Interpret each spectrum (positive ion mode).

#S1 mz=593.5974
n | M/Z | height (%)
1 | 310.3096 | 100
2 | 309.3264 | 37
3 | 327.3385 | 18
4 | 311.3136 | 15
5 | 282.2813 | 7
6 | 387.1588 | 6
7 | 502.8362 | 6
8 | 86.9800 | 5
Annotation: Ion formula probably C38H77N2O2+. This spectrum alone may not be enough to confirm it. Elutes at 310 s.
Peak assignments: 309.3264 C20H41N2+; 310.3096 C20H40NO+
Possible structures for C38H76N2O2 [M+H]+ (probability): CCCCCCCCCCCCCCCCCC(=O)NCCNC(=O)CCCCCCCCCCCCCCCCC: 0.47; none of these: 0.53

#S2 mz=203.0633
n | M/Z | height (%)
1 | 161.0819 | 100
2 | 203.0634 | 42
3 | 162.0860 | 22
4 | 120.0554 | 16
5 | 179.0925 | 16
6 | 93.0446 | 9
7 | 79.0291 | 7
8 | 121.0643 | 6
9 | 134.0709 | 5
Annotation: Fragments with one fitting formula: 93.0446 C5H5N2+, 79.0291 C4H3N2+. Elutes at 332 s.

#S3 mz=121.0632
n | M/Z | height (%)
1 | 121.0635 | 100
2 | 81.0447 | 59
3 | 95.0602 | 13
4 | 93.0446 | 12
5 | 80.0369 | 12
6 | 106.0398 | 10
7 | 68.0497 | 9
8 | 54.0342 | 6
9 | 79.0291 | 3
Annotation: Fragments with one fitting formula: 106.0398 C5H4N3+, 93.0446 C5H5N2+, 81.0447 C4H5N2+, 79.0291 C4H3N2+, 68.0497 C4H6N+, 54.0342 C3H4N+. Elutes at 322 s.

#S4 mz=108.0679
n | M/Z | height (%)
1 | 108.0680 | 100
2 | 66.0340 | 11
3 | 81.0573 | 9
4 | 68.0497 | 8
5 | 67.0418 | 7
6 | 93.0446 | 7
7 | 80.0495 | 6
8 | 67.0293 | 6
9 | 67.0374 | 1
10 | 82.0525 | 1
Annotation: Neutral losses: HCN to 81.0573. Fragments with one fitting formula: 93.0446 C5H5N2+, 80.0495 C5H6N+, 68.0497 C4H6N+, 67.0293 C3H3N2+, 66.0340 C4H4N+. Elutes at 318 s.

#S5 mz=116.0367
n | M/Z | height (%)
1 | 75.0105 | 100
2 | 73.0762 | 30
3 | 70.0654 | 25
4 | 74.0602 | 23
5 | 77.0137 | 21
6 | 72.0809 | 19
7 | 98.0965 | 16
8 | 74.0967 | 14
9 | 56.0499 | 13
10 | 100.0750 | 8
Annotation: Not annotated. Elutes at 320 s.

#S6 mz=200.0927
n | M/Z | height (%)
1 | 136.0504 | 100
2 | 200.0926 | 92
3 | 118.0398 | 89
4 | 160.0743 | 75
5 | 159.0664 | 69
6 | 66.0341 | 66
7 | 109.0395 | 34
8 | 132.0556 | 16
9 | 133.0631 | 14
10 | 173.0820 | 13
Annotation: The ion is C10H10N5+. Elutes at 328 s.
Peak assignments: 66.0341 C4H4N+; 118.0398 C6H4N3+ (loss of C4H6N2); 132.0556 C7H6N3+ (loss of C3H4N2); 133.0631 C7H7N3+•; 159.0664 C8H7N4+ (loss of C2H3N); 160.0743 C8H8N4+•; 173.0820 C9H9N4+ (loss of HCN); 200.0926 C10H10N5+ precursor

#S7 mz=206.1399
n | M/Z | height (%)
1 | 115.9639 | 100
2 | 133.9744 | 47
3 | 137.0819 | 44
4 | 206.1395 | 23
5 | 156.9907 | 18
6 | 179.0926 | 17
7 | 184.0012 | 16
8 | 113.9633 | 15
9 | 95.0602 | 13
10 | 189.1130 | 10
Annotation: Ion formula probably C10H16N5+. This ion alone may not settle the call. Some main peaks are unassigned, so the spectrum may be mixed. Elutes at 322 s.

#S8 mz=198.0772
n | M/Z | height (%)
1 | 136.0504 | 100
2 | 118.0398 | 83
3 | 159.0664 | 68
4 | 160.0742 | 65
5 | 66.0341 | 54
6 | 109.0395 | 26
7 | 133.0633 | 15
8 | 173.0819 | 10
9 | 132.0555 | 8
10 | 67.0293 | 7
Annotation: Neutral losses: C5H8O4 to 66.0341. Fragments with one fitting formula: 118.0398 C6H4N3+, 67.0293 C3H3N2+, 66.0341 C4H4N+. Elutes at 297 s.

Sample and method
MS platform: Q Exactive
Method: positive mode, C18 column, Q Exactive
Run type: blank
Title: HIV-Associated Neurocognitive Disorder Column Test
Repository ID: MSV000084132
